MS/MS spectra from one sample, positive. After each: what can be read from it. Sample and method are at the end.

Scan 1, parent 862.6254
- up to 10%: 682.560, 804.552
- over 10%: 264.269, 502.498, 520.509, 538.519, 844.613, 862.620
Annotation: Tentatively the lipid Hex2Cer 34:1;O2 (C46H87NO13, [M+H]+). Estimated probability 0.67. Elutes at 5.9 min.
Annotated peaks: 862.620 C46H88NO13+ (precursor); 844.613 C46H86NO12+; 804.552 C42H78NO13+; 682.560 C40H76NO7+; 538.519 C34H68NO3+; 520.509 C34H66NO2+; 502.498 C34H64NO+; 264.269 C18H34N+

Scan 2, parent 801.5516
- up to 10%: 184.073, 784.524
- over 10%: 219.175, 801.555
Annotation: Tentatively Irganox 3114, CC(C)(C)c1cc(Cn2c(=O)n(Cc3cc(C(C)(C)C)c(O)c(C(C)(C)C)c3)c(=O)n(Cc3cc(C(C)(C)C)c(O)c(C(C)(C)C)c3)c2=O)cc(C(C)(C)C)c1O (C48H69N3O6, [M+NH4]+). Estimated probability 0.63. Elutes at 5.9 min.
Annotated peaks: 801.555 C48H73N4O6+ (precursor); 784.524 C48H70N3O6+; 219.175 C15H23O+
Structure candidates for C48H69N3O6 [M+NH4]+, most likely first: Irganox 3114, CC(C)(C)c1cc(Cn2c(=O)n(Cc3cc(C(C)(C)C)c(O)c(C(C)(C)C)c3)c(=O)n(Cc3cc(C(C)(C)C)c(O)c(C(C)(C)C)c3)c2=O)cc(C(C)(C)C)c1O: 0.63; none of these: 0.37

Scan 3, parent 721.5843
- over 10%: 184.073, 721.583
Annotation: Ion C39H82N2O7P+, likely [M+H]+ of C39H81N2O7P; structure open. Estimated probability 0.74. Elutes at 5.5 min.
Annotated peaks: 721.583 C39H82N2O7P+ (precursor); 184.073 C5H15NO4P+

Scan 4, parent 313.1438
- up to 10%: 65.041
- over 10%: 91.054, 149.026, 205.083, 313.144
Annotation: Composition C19H21O4+; not identified further. A better scan would help confirm this. Elutes at 5.4 min.

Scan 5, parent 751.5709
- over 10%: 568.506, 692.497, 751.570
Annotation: Lipid SM 36:2;O2 (C41H81N2O6P, [M+Na]+); chains and positions are not fixed. Estimated probability 0.96. Elutes at 6.0 min.
Annotated peaks: 751.570 C41H81N2NaO6P+ (precursor); 692.497 C38H72NNaO6P+; 568.506 C36H67NNaO2+

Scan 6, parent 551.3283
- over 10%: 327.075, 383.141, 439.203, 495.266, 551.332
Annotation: Tentatively bis(2,4-ditert-butylphenyl) phenyl phosphate, CC(C)(C)c1ccc(OP(=O)(Oc2ccccc2)Oc2ccc(C(C)(C)C)cc2C(C)(C)C)c(C(C)(C)C)c1 (C34H47O4P, [M+H]+). Likely class: Organic phosphoric acids and derivatives. Estimated probability 0.55. Elutes at 5.6 min.
Annotated peaks: 551.332 C34H48O4P+ (precursor); 495.266 C30H40O4P+; 439.203 C26H32O4P+; 383.141 C22H24O4P+
Structure candidates for C34H47O4P [M+H]+, most likely first: bis(2,4-ditert-butylphenyl) phenyl phosphate, CC(C)(C)c1ccc(OP(=O)(Oc2ccccc2)Oc2ccc(C(C)(C)C)cc2C(C)(C)C)c(C(C)(C)C)c1: 0.55; none of these: 0.45

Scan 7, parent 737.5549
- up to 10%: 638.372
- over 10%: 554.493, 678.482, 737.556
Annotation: Probably SM 35:2;O2, C40H79N2O6P, as [M+Na]+. Estimated probability 0.82. Elutes at 5.6 min.
Annotated peaks: 737.556 C40H79N2NaO6P+ (precursor); 678.482 C37H70NNaO6P+

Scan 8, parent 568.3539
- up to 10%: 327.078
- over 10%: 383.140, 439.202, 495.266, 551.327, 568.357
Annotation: Ion C34H51NO4P+, likely [M+NH4]+ of C34H47O4P; structure open. Estimated probability 0.90. Elutes at 5.6 min.
Annotated peaks: 568.357 C34H51NO4P+ (precursor); 551.327 C34H48O4P+; 495.266 C30H40O4P+; 439.202 C26H32O4P+; 383.140 C22H24O4P+; 327.078 C18H16O4P+
Structure candidates for C34H47O4P [M+NH4]+, most likely first: bis(2,4-ditert-butylphenyl) phenyl phosphate, CC(C)(C)c1ccc(OP(=O)(Oc2ccccc2)Oc2ccc(C(C)(C)C)cc2C(C)(C)C)c(C(C)(C)C)c1: 0.22; CC(C)(C)c1ccc(OP(=O)(Oc2ccc(C(C)(C)C)cc2)Oc2ccc(C(C)(C)C)cc2C(C)(C)C)cc1 (in silico): 0.12; none of these: 0.66

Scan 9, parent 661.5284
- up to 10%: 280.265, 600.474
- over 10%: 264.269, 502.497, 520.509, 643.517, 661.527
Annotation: Probably PE-Cer 34:1;O2, C36H73N2O6P, as [M+H]+. Estimated probability 0.73. Elutes at 5.9 min.
Annotated peaks: 661.527 C36H74N2O6P+ (precursor); 643.517 C36H72N2O5P+; 600.474 C34H67NO5P+; 520.509 C34H66NO2+; 502.497 C34H64NO+; 280.265 C18H34NO+; 264.269 C18H34N+

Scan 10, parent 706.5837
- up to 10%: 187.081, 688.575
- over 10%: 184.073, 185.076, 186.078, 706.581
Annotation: Formula candidates: C38H81N3O6P+ (score 0.44, explains 88%). Elutes at 5.8 min.

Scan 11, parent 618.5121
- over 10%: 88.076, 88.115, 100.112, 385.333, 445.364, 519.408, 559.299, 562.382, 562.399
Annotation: Small ions: 100.112 C6H14N+, 88.076 C4H10NO+. Elutes at 5.6 min.

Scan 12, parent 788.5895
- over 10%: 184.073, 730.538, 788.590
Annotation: Best ion formula, uncertain: C42H83N3O8P+. Estimated probability 0.58. Elutes at 5.6 min.
Annotated peaks: 788.590 C42H83N3O8P+ (precursor); 730.538 C40H77NO8P+; 184.073 C5H15NO4P+
Structure candidates for C42H82N3O8P [M+H]+, most likely first: CCCCCCCCCCCCCCCC(=O)OCC(COP(=O)([O-])OCC[N+](C)(C)C)OC(=O)CCCCCCCCCCCCC1(CCCC)N=N1: 0.14; CCCCCCCCCCCCCCCCCC(=O)OCC(COP(=O)([O-])OCC[N+](C)(C)C)OC(=O)CCCCCCCCCCC1(CCCC)N=N1: 0.05; CCCCCCCCCCCCCCCCCC(=O)OCC(COP(=O)([O-])OCC[N+](C)(C)C)OC(=O)CCCCC1(CCCCCCCCCC)N=N1: 0.03; none of these: 0.78

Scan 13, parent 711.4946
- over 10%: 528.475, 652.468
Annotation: Best ion formula, uncertain: C42H67N2O7+. This ion alone may not settle the call. Estimated probability 0.80. Elutes at 5.4 min.
Annotated peaks: 652.468 C41H64O6+•

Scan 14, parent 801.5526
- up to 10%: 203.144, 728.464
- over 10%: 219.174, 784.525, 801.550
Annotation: Tentatively Irganox 3114, CC(C)(C)c1cc(Cn2c(=O)n(Cc3cc(C(C)(C)C)c(O)c(C(C)(C)C)c3)c(=O)n(Cc3cc(C(C)(C)C)c(O)c(C(C)(C)C)c3)c2=O)cc(C(C)(C)C)c1O (C48H69N3O6, [M+NH4]+). Likely class: Benzene and substituted derivatives. Estimated probability 0.66. Elutes at 5.6 min.
Annotated peaks: 801.550 C48H73N4O6+ (precursor); 784.525 C48H70N3O6+; 728.464 C44H62N3O6+; 219.174 C15H23O+; 203.144 C14H19O+
Structure candidates for C48H69N3O6 [M+NH4]+, most likely first: Irganox 3114, CC(C)(C)c1cc(Cn2c(=O)n(Cc3cc(C(C)(C)C)c(O)c(C(C)(C)C)c3)c(=O)n(Cc3cc(C(C)(C)C)c(O)c(C(C)(C)C)c3)c2=O)cc(C(C)(C)C)c1O: 0.66; none of these: 0.34

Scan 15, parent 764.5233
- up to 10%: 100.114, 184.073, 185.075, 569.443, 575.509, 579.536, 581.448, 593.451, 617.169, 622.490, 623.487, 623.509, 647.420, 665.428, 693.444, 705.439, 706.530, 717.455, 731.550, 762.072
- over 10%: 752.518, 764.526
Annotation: Best ion formula, uncertain: C41H76NNaO8P+. A better scan would help confirm this. Estimated probability 0.71. Elutes at 5.5 min.
Annotated peaks: 764.526 C41H76NNaO8P+ (precursor); 693.444 C37H67NaO8P+

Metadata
Organism or sample type: Homo sapiens
Clinical group: scleroderma, high risk, borderline pulmonary pressures
Treatment: peak exercise
Material: plasma
Method: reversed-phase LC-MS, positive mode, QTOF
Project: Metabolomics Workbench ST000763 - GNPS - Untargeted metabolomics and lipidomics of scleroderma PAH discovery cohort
